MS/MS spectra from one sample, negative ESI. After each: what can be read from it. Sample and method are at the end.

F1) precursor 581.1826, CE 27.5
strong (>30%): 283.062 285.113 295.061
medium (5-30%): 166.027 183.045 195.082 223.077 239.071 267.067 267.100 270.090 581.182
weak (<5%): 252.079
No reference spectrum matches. Ranked ion formulas (unconfirmed): C22H33N2O16- 0.36.

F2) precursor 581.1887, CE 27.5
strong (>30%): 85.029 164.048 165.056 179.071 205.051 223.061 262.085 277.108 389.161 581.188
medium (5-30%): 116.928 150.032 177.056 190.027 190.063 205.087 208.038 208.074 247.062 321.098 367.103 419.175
C27H33O14-; most likely C27H34O14 as [M-H]-. No structure assigned. Confidence 0.83.
Fragment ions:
  581.188: C27H33O14- precursor
  389.161: C21H25O7-
  367.103: C17H19O9-
  321.098: C16H17O7-
  277.108: C15H17O5-
  262.085: C14H14O5-•
  247.062: C13H11O5-
  223.061: C11H11O5-
  208.074: C11H12O4-•
  208.038: C10H8O5-•
  205.087: C12H13O3-
  205.051: C11H9O4-
  190.063: C11H10O3-•
  190.027: C10H6O4-•
  179.071: C10H11O3-
  177.056: C10H9O3-
  165.056: C9H9O3-
  164.048: C9H8O3-•
  150.032: C8H6O3-•
  85.029: C4H5O2-

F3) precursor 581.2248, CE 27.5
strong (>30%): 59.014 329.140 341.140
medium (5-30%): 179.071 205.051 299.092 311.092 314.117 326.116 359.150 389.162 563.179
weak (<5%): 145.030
Best ion formula, uncertain: C28H37O13-. Confidence 0.83.
Fragment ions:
  389.162: C21H25O7-
  359.150: C20H23O6-
  341.140: C20H21O5-
  329.140: C19H21O5-
  326.116: C19H18O5-•
  314.117: C18H18O5-•
  311.092: C18H15O5-
  299.092: C17H15O5-
  205.051: C11H9O4-
  179.071: C10H11O3-
  59.014: C2H3O2-

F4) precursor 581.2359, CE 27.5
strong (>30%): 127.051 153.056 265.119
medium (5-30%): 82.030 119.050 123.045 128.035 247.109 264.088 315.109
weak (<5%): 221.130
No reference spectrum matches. Ranked ion formulas (unconfirmed): C27H37N2O12- 0.29. By mass alone: 153.056 C8H9O3-, 128.035 C5H6NO3-, 127.051 C5H7N2O2-, 82.030 C4H4NO-.

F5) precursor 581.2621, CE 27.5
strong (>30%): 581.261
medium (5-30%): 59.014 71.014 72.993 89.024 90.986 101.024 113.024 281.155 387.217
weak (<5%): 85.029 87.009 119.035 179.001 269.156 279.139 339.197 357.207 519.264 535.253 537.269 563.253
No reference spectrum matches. Ranked ion formulas (unconfirmed): C26H45O12S- 0.21. By mass alone: 113.024 C5H5O3-, 101.024 C4H5O3-, 89.024 C3H5O3-, 87.009 C3H3O3-, 85.029 C4H5O2-, 72.993 C2HO3-, 71.014 C3H3O2-, 59.014 C2H3O2-.

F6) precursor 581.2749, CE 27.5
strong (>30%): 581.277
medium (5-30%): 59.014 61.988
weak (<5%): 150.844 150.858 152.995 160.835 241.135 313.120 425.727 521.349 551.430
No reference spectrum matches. Ranked ion formulas (unconfirmed): C27H42N4O8P- 0.15. By mass alone: 59.014 C2H3O2-.

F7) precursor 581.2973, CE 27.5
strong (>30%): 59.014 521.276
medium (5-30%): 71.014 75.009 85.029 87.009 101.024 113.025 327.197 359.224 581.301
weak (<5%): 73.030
Best ion formula, uncertain: C30H45O11-. Confidence 0.84.
Fragment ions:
  581.301: C30H45O11- precursor
  521.276: C28H41O9-
  359.224: C22H31O4-
  327.197: C21H27O3-
  113.025: C5H5O3-
  101.024: C4H5O3-
  87.009: C3H3O3-
  85.029: C4H5O2-
  75.009: C2H3O3-
  71.014: C3H3O2-
  59.014: C2H3O2-

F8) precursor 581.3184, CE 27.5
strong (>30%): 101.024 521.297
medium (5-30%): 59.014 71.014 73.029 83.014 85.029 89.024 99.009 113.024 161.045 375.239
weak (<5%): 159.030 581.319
Best ion formula, uncertain: C27H49O13-. Confidence 0.51.
Fragment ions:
  581.319: C27H49O13- precursor
  521.297: C25H45O11-
  375.239: C19H35O7-
  161.045: C6H9O5-
  113.024: C5H5O3-
  101.024: C4H5O3-
  99.009: C4H3O3-
  89.024: C3H5O3-
  85.029: C4H5O2-
  83.014: C4H3O2-
  73.029: C3H5O2-
  71.014: C3H3O2-
  59.014: C2H3O2-

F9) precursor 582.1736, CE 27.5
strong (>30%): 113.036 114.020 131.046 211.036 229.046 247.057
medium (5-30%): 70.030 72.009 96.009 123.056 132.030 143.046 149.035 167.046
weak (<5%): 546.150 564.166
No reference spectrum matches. Ranked ion formulas (unconfirmed): C28H28N3O11- 0.24; C29H24N7O7- 0.15. By mass alone: 143.046 C5H7N2O3-, 123.056 C6H7N2O-, 114.020 C4H4NO3-, 113.036 C4H5N2O2-, 96.009 C4H2NO2-, 72.009 C2H2NO2-, 70.030 C3H4NO-.

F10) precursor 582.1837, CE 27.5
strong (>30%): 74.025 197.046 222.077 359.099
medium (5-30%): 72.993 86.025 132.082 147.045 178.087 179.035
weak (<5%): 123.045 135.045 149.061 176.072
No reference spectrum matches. Ranked ion formulas (unconfirmed): C26H32NO14- 0.86. The first would be C26H33NO14 as [M-H]-. Assuming C26H32NO14-: fragment formulas: 359.099 C15H19O10-, 222.077 C11H12NO4-, 197.046 C9H9O5-, 179.035 C9H7O4-, 178.087 C10H12NO2-, 147.045 C9H7O2-, 132.082 C9H10N-, 86.025 C3H4NO2-, 74.025 C2H4NO2-, 72.993 C2HO3-.

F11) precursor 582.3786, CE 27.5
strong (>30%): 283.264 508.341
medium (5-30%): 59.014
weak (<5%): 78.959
A weak lead: LPC 18:0, C26H54NO7P, [M+CH3COO]-. Confidence 0.66.
Fragment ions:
  508.341: C25H51NO7P-
  283.264: C18H35O2-
  59.014: C2H3O2-

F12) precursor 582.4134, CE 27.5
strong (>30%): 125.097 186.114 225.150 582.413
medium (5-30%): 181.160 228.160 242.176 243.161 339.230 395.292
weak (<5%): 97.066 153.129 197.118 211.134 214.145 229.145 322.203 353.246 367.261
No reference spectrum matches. Ranked ion formulas (unconfirmed): C29H61NO8P- 0.70; C31H56N3O7- 0.25. The first would be C27H58NO6P as [M+CH3COO]-. Assuming C29H61NO8P-: fragment formulas: 395.292 C20H44O5P-, 367.261 C18H40O5P-, 353.246 C17H38O5P-, 339.230 C16H36O5P-, 243.161 C13H23O4-, 242.176 C13H24NO3-, 229.145 C12H21O4-, 228.160 C12H22NO3-, 225.150 C13H21O3-, 214.145 C11H20NO3-, 211.134 C12H19O3-, 197.118 C11H17O3-, 186.114 C9H16NO3-, 181.160 C12H21O-, 153.129 C10H17O-, 125.097 C8H13O-, 97.066 C6H9O-.

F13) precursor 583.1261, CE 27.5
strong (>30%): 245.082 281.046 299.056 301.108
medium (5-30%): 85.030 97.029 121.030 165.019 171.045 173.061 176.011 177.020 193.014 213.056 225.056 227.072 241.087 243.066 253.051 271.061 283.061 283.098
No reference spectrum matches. Ranked ion formulas (unconfirmed): C18H32O19P- 0.15; C32H23O11- 0.14. By mass alone: 97.029 C5H5O2-, 85.030 C4H5O2-.

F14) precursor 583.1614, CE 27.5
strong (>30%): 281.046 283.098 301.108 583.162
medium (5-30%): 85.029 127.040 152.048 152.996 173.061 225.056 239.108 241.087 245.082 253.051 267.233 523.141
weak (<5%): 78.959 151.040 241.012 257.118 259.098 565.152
Best ion formula, uncertain: C33H27O10-. Confidence 0.60.
Fragment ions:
  583.162: C33H27O10- precursor
  565.152: C33H25O9-
  523.141: C31H23O8-
  301.108: C17H17O5-
  283.098: C17H15O4-
  281.046: C16H9O5-
  259.098: C15H15O4-
  257.118: C16H17O3-
  253.051: C15H9O4-
  245.082: C14H13O4-
  241.087: C15H13O3-
  239.108: C16H15O2-
  225.056: C14H9O3-
  173.061: C11H9O2-
  152.048: C8H8O3-•
  151.040: C8H7O3-
  127.040: C6H7O3-
  85.029: C4H5O2-

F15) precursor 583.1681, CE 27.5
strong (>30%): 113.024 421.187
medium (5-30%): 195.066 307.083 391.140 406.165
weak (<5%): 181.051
Best ion formula, uncertain: C26H31O15-. Confidence 0.64.
Fragment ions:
  421.187: C22H29O8-
  391.140: C20H23O8-
  307.083: C15H15O7-
  195.066: C10H11O4-
  181.051: C9H9O4-
  113.024: C5H5O3-

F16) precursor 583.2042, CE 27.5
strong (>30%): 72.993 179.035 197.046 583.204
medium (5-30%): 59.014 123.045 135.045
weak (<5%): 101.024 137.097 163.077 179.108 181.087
Best ion formula, uncertain: C27H35O14-. Confidence 0.90.
Fragment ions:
  583.204: C27H35O14- precursor
  197.046: C9H9O5-
  181.087: C10H13O3-
  179.108: C11H15O2-
  179.035: C9H7O4-
  163.077: C10H11O2-
  137.097: C9H13O-
  135.045: C8H7O2-
  123.045: C7H7O2-
  101.024: C4H5O3-
  72.993: C2HO3-
  59.014: C2H3O2-

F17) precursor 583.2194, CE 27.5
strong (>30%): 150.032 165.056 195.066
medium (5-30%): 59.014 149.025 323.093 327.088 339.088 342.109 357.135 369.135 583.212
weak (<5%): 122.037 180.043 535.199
[M-H]- of C31H36O11; a weak lead is buddlenol B, COc1cc(C(O)C(CO)Oc2c(OC)cc(C3Oc4c(OC)cc(C=CCO)cc4C3CO)cc2OC)ccc1O or something close to it. Confidence 0.51.
Fragment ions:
  583.212: C31H35O11- precursor
  535.199: C30H31O9-
  369.135: C21H21O6-
  357.135: C20H21O6-
  339.088: C19H15O6-
  327.088: C18H15O6-
  323.093: C19H15O5-
  195.066: C10H11O4-
  165.056: C9H9O3-
  150.032: C8H6O3-•
  149.025: C8H5O3-
  59.014: C2H3O2-
Chance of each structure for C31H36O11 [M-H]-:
  buddlenol B, COc1cc(C(O)C(CO)Oc2c(OC)cc(C3Oc4c(OC)cc(C=CCO)cc4C3CO)cc2OC)ccc1O (0.35)
  Ficusesquilignan A, COc1cc(C(O)C(CO)Oc2ccc(C3OCC4C(c5cc(OC)c(O)c(OC)c5)OCC34)cc2OC)ccc1O (0.03)
  none of these (0.62)

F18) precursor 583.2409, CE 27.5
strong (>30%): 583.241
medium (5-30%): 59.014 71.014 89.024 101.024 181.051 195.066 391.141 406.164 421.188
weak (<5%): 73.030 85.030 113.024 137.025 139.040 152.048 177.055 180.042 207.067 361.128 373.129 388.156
[M-H]- of C28H40O13; a weak lead is COc1cc(CC(CO)C(COC2OC(CO)C(O)C(O)C2O)Cc2cc(OC)c(O)c(OC)c2)cc(OC)c1O or something close to it. Likely class: Lignan glycosides. Confidence 0.51.
Fragment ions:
  583.241: C28H39O13- precursor
  421.188: C22H29O8-
  406.164: C21H26O8-•
  391.141: C20H23O8-
  373.129: C20H21O7-
  361.128: C19H21O7-
  207.067: C11H11O4-
  195.066: C10H11O4-
  181.051: C9H9O4-
  180.042: C9H8O4-•
  177.055: C10H9O3-
  152.048: C8H8O3-•
  139.040: C7H7O3-
  137.025: C7H5O3-
  113.024: C5H5O3-
  101.024: C4H5O3-
  89.024: C3H5O3-
  85.030: C4H5O2-
  73.030: C3H5O2-
  71.014: C3H3O2-
  59.014: C2H3O2-
Chance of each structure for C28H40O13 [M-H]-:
  COc1cc(CC(CO)C(COC2OC(CO)C(O)C(O)C2O)Cc2cc(OC)c(O)c(OC)c2)cc(OC)c1O (0.15)
  COCC(Cc1cc(OC)c(O)c(OC)c1)C(COC1OC(CO)C(O)C(O)C1O)Cc1cc(O)c(O)c(OC)c1 (0.04)
  none of these (0.81)

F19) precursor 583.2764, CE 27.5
strong (>30%): 59.014 71.014 73.029 101.024 150.032 165.055 195.066 479.266 535.199 539.287
medium (5-30%): 85.029 89.024 113.024 119.035 122.037 149.024 151.040 180.043 181.051 317.212 387.147 497.273
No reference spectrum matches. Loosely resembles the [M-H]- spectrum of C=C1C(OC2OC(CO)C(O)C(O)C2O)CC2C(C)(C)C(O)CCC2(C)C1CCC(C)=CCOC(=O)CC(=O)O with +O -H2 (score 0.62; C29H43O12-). Ranked ion formulas (unconfirmed): C29H43O12- 0.81. The first would be C29H44O12 as [M-H]-. Assuming C29H43O12-: fragments: 539.287 C28H43O10-, 479.266 C26H39O8-, 317.212 C20H29O3-, 195.066 C10H11O4-, 181.051 C9H9O4-, 165.055 C9H9O3-, 151.040 C8H7O3-, 149.024 C8H5O3-, 119.035 C4H7O4-, 113.024 C5H5O3-, 101.024 C4H5O3-, 89.024 C3H5O3-, 85.029 C4H5O2-, 73.029 C3H5O2-, 71.014 C3H3O2-, 59.014 C2H3O2-. Precursor loses CO2 to 539.287.

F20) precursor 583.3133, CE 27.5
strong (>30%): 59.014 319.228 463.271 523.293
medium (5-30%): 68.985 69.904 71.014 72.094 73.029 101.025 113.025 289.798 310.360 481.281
Best ion formula, uncertain: C30H47O11-. Confidence 0.81.
Fragment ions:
  523.293: C28H43O9-
  481.281: C26H41O8-
  463.271: C26H39O7-
  319.228: C20H31O3-
  113.025: C5H5O3-
  101.025: C4H5O3-
  73.029: C3H5O2-
  71.014: C3H3O2-
  59.014: C2H3O2-

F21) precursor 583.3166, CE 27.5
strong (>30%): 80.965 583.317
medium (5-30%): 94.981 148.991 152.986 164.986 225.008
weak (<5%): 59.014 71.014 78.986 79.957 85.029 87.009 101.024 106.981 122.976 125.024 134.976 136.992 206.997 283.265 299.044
A weak lead: SQMG 18:0, C27H52O11S, [M-H]-. Confidence 0.53.
Fragment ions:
  583.317: C27H51O11S- precursor
  299.044: C9H15O9S-
  283.265: C18H35O2-
  225.008: C6H9O7S-
  206.997: C6H7O6S-
  164.986: C4H5O5S-
  152.986: C3H5O5S-
  148.991: C4H5O4S-
  134.976: C3H3O4S-
  125.024: C6H5O3-
  122.976: C2H3O4S-
  101.024: C4H5O3-
  94.981: CH3O3S-
  87.009: C3H3O3-
  85.029: C4H5O2-
  80.965: HO3S-
  78.986: CH3O2S-
  59.014: C2H3O2-

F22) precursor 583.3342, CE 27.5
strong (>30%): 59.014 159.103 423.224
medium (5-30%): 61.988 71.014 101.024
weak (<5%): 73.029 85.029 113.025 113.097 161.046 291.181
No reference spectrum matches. Ranked ion formulas (unconfirmed): C28H47N4O9- 0.34. By mass alone: 159.103 C8H15O3-, 101.024 C4H5O3-, 71.014 C3H3O2-, 59.014 C2H3O2-.

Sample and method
Source given for the study: Coptis chinensis
Mass spectrometer: Q Exactive
Study: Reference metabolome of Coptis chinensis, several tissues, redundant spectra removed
